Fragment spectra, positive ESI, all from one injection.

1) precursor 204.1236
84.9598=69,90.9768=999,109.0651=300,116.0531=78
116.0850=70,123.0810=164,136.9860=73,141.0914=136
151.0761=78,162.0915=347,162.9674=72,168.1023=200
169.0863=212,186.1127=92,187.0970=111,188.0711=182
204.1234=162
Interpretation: Ion formula probably C9H18NO4+. Much of the strong signal is not assigned to this ion. tR 16 s.

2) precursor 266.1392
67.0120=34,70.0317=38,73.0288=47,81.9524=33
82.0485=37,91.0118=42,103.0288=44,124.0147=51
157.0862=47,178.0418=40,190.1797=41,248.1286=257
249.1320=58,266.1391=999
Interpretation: Ion formula probably C14H20NO4+. tR 20 s.

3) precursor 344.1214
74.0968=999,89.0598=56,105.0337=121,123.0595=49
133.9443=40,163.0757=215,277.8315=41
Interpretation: Fragments with one fitting formula: 89.0598 C4H9O2+, 74.0968 C4H12N+. Formula: undetermined. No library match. tR 154 s.

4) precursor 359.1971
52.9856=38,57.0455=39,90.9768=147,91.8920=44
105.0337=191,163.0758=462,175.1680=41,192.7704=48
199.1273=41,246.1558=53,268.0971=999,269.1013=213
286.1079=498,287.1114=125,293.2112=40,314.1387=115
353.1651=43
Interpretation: Mass differences fit C2H7N to 314.1387. Formula candidates: C20H27N2O4+ (38% of fragment height). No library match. tR 283 s.

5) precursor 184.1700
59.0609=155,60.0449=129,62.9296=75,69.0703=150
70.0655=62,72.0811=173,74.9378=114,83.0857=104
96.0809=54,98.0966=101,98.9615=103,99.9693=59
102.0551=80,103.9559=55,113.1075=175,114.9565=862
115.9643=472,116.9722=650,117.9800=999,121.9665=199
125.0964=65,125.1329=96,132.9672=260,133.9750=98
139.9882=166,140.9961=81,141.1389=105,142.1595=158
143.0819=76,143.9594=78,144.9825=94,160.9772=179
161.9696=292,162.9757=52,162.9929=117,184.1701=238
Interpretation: Ion formula probably C11H22NO+. Much of the strong signal is not assigned to this ion. tR 495 s.

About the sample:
Instrument: Q Exactive
Run type: pooled QC
Study: U19 T1000 Serum Untargeted Metabolomics
